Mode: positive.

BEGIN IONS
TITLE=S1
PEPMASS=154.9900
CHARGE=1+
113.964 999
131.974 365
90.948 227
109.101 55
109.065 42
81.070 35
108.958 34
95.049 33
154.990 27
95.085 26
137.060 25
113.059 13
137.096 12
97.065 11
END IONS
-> Probably not a sample metabolite as such: iron adduct ion, FeC4H7N2O+. Confidence 0.92. tR 15.0 min.

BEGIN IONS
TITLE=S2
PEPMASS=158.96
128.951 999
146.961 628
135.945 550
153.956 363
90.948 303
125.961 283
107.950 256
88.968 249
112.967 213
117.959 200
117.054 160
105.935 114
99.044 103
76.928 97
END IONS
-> Likely inorganic or metal-containing ion. Confidence 0.80. tR 14.9 min.

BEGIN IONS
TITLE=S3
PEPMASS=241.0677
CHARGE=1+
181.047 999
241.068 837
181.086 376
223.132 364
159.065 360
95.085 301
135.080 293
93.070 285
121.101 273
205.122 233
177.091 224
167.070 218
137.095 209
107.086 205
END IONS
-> Low-mass fragments fit 159.065 C7H11O4+. No confident formula. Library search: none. tR 14.3 min.

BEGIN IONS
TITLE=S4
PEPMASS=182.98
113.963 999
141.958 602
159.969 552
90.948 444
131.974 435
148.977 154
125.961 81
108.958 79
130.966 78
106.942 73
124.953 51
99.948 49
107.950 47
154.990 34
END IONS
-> Likely inorganic or metal-containing ion. Confidence 0.80. tR 14.3 min.

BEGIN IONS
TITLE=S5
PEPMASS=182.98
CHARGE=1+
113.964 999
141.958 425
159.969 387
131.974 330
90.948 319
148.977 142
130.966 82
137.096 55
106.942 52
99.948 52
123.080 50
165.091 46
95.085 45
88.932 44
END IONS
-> Likely inorganic or metal-containing ion. Confidence 0.80. tR 15.0 min.

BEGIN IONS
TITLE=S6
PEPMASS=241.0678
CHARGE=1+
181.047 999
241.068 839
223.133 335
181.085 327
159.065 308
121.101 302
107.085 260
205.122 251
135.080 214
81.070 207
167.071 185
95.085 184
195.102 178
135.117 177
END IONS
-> Low-mass fragments fit 159.065 C7H11O4+, 81.070 C6H9+. No confident formula. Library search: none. tR 14.8 min.

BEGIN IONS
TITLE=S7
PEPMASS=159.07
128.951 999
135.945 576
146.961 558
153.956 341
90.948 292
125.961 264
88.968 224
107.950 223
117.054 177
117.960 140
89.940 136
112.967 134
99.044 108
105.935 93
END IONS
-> Likely inorganic or metal-containing ion. Confidence 0.80. tR 14.9 min.

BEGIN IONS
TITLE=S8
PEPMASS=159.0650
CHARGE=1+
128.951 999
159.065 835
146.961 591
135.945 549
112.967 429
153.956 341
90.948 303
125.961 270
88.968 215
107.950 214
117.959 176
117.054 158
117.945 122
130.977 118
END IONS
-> Low-mass fragments fit 117.054 C5H9O3+. No confident formula. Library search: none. tR 14.3 min.

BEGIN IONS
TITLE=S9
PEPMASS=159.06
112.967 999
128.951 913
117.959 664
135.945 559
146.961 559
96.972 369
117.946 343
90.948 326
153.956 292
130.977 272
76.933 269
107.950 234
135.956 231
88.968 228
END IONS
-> No confident formula. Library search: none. tR 15.0 min.

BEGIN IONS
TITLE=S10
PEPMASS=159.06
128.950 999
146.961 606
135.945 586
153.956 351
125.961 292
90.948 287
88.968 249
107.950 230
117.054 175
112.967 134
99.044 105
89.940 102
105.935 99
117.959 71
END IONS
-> No confident formula. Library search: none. tR 14.2 min.

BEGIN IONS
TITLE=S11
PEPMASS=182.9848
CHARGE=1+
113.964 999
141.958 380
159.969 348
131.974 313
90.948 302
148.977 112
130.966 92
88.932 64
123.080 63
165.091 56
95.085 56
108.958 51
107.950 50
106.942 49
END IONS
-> Probably not a sample metabolite as such: iron adduct ion, FeC5H7N2O2+. A better scan would help confirm this. Confidence 0.89. tR 14.4 min.

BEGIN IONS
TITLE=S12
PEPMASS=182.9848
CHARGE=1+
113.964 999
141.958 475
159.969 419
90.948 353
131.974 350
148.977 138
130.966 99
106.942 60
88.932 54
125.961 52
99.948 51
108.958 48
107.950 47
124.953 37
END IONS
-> Likely inorganic or metal-containing ion. Confidence 0.80. tR 14.8 min.
